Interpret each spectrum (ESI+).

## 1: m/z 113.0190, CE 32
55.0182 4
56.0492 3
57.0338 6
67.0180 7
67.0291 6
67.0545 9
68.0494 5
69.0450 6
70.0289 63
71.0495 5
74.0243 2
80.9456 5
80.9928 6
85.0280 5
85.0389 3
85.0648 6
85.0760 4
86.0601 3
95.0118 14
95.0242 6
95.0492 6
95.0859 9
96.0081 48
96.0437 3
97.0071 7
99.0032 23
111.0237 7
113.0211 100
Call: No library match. Formula: undetermined. The spectrum may be mixed. RT = 9 s

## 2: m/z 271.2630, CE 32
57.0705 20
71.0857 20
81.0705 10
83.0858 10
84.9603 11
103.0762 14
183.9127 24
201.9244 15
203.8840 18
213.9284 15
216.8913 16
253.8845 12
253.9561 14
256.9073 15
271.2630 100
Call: Fragment formulas: 71.0857 C5H11+, 57.0705 C4H9+. Tentative composition C17H35O2+. The spectrum may be mixed. RT = 10 s

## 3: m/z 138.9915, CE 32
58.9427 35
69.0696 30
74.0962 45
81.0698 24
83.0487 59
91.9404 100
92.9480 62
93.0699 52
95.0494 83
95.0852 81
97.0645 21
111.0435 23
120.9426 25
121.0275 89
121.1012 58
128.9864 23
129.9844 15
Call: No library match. Formula: undetermined. The spectrum may be mixed. RT = 9 s

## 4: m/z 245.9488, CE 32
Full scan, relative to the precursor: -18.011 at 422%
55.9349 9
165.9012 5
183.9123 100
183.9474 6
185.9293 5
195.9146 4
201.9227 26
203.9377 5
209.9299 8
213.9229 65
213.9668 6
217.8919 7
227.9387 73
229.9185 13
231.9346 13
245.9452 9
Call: Likely inorganic or metal-containing ion. RT = 10 s

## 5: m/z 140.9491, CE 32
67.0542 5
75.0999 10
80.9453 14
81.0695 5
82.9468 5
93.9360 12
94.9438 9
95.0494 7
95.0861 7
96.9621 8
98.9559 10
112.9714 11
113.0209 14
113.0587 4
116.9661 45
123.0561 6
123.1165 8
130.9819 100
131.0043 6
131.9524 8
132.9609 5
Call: Likely inorganic or metal-containing ion. The spectrum may be mixed. RT = 9 s

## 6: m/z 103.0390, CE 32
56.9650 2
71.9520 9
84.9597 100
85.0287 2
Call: Likely formula C4H6O3 ([M+H]+, ion C4H7O3+). Some main peaks are unassigned, so the spectrum may be mixed. The spectrum may be mixed. RT = 9 s

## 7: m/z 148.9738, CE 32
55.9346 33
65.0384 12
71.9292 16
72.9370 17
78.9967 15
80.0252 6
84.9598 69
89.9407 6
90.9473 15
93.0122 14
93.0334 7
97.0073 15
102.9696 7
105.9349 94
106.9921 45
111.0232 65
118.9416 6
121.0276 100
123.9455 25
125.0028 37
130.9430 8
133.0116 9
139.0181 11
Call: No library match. Formula: undetermined. The spectrum may be mixed. RT = 9 s

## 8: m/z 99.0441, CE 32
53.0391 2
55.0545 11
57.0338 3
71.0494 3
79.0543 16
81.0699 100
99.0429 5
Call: Likely formula C5H6O2 ([M+H]+, ion C5H7O2+). Some main peaks are unassigned, so the spectrum may be mixed. The spectrum may be mixed. RT = 9 s

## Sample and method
Acquired on: Thermo Q Exactive HF-X Orbitrap
Run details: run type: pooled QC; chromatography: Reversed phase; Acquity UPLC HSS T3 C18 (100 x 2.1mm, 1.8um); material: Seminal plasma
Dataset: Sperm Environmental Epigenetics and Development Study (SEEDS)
